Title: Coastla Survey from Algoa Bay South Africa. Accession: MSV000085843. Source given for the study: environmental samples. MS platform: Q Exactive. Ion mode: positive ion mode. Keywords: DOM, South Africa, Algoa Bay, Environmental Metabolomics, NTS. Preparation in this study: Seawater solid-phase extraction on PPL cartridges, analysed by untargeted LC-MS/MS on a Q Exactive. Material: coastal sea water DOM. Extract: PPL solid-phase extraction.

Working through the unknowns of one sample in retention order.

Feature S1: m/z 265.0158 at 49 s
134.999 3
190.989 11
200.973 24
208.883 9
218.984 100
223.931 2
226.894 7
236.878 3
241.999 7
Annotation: Likely metal adduct ion. (p = 0.66)

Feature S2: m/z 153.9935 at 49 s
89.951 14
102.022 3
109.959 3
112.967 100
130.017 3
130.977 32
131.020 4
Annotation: Likely inorganic or metal-containing ion. (p = 0.80)

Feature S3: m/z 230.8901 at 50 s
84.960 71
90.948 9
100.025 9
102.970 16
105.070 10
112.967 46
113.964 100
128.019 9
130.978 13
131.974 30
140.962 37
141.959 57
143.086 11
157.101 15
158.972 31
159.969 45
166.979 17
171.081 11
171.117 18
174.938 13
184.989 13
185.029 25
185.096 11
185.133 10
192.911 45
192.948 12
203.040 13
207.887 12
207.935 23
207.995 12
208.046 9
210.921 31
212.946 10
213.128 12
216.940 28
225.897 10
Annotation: Likely inorganic or metal-containing ion. (p = 0.65)

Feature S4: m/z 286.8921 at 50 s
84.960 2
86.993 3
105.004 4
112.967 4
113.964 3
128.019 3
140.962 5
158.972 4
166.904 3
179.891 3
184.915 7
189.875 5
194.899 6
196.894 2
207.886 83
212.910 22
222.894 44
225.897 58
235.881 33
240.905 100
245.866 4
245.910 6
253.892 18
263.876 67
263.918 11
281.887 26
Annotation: Likely inorganic or metal-containing ion. (p = 0.80)

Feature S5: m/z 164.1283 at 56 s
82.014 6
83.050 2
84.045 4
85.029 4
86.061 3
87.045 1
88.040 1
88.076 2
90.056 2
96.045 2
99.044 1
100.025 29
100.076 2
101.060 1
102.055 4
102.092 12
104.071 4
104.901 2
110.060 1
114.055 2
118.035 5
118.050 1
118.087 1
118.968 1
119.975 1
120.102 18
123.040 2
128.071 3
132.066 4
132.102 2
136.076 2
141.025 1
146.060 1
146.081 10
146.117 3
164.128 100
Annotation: Losses from the precursor: H2O to 146.117. Peaks explained: 120.102 C5H14NO2+, 102.092 C5H12NO+, 84.045 C4H6NO+. Best ion formula, uncertain: C7H18NO3+.

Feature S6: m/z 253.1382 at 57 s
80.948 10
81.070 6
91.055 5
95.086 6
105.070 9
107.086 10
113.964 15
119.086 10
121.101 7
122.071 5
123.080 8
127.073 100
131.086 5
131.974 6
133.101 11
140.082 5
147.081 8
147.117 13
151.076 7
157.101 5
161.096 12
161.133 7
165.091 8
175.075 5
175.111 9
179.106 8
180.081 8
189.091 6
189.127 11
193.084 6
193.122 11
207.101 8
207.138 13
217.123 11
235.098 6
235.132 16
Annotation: Possibly a dimer of the ion at 127.073. Fragments with one fitting formula: 147.117 C11H15+, 133.101 C10H13+, 119.086 C9H11+. No formula scored well. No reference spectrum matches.

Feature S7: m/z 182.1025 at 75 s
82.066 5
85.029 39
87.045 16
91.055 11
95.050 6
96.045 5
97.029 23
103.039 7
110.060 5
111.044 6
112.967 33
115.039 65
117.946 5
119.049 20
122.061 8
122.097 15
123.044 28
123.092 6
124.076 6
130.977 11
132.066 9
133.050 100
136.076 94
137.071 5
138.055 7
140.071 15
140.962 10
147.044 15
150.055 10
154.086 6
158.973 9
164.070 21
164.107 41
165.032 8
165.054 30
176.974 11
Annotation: Fragments: 133.050 C5H9O4+, 115.039 C5H7O3+, 85.029 C4H5O2+. Ion C6H16NO5+, likely [M+NH4]+ of C6H12O5; structure open.

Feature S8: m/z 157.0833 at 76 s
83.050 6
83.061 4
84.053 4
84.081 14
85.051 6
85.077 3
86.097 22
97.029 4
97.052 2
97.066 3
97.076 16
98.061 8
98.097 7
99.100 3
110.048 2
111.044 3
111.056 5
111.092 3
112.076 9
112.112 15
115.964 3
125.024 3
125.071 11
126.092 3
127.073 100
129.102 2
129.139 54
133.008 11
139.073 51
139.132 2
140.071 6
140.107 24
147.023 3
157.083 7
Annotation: Losses from the precursor: H2O to 139.073, CH2O to 127.073. Best ion formula, uncertain: C4H9N6O+.

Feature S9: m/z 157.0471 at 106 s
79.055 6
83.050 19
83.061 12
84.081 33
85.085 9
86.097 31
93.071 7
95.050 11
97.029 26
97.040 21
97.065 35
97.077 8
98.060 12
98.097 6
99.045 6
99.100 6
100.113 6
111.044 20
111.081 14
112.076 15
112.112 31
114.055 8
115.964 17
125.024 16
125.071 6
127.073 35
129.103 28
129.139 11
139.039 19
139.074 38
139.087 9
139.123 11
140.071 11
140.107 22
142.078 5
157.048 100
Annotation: Fragments with one fitting formula: 97.040 C4H5N2O+. No formula scored well. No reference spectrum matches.

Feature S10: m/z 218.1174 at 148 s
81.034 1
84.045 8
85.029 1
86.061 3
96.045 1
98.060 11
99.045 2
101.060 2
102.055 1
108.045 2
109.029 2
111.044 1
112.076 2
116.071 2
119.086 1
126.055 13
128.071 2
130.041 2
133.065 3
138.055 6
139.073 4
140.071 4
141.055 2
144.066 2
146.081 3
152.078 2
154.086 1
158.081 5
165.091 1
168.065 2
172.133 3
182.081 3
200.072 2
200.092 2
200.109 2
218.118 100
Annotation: Losses from the precursor: C6H6 to 140.071. Fragments: 140.071 C7H10NO2+, 138.055 C7H8NO2+, 133.065 C9H9O+, 126.055 C6H8NO2+, 98.060 C5H8NO+, 84.045 C4H6NO+. Ion C13H16NO2+, likely [M+H]+ of C13H15NO2; structure open. (p = 0.78)

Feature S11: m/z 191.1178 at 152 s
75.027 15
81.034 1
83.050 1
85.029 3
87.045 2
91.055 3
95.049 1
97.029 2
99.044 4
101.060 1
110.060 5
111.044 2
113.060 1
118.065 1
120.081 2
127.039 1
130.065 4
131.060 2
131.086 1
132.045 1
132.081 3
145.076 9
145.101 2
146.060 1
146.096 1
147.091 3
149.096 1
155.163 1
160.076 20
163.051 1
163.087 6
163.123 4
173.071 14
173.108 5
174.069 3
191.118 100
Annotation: Losses from the precursor: H2O to 173.108, C2H4 to 163.087, CH5N to 160.076, C2H6O to 145.076. Ion C11H15N2O+, likely [M+H]+ of C11H14N2O; structure open. (p = 0.77)

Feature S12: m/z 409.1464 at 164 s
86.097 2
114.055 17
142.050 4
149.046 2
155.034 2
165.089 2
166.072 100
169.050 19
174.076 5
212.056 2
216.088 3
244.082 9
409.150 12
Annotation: Fragments with one fitting formula: 169.050 C8H9O4+, 166.072 C6H8N5O+, 114.055 C5H8NO2+. Formula candidates: C16H21N6O7+ 0.55. If right, neutral C16H20N6O7, [M+H]+. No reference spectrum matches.

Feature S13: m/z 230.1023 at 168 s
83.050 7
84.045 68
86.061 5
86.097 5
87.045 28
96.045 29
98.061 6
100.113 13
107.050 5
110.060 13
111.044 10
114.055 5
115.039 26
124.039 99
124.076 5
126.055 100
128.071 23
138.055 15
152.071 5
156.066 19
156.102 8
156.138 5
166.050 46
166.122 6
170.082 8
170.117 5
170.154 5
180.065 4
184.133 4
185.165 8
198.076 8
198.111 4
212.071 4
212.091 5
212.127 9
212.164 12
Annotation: Losses from the precursor: C6H10O4 to 84.045. Ion C10H16NO5+, likely [M+H]+ of C10H15NO5; structure open. (p = 0.85)

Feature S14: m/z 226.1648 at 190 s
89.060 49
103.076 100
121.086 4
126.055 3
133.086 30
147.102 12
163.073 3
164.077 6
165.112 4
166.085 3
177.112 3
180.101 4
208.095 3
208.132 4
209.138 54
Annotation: Losses from the precursor: NH3 to 209.138. Likely COCCOCCOCCOCCO (C9H20O5, [M+NH4]+). Likely class: Organooxygen compounds. (p = 0.70).
Ranked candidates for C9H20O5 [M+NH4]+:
COCCOCCOCCOCCO 0.70
other 0.30

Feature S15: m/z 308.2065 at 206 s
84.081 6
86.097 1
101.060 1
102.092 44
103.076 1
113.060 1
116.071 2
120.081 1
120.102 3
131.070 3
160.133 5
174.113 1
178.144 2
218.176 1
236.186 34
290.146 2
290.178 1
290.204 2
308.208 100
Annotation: Fragment formulas: 236.186 C11H26NO4+, 160.133 C8H18NO2+, 102.092 C5H12NO+, 84.081 C5H10N+. Best ion formula, uncertain: C14H30NO6+. (p = 0.53)
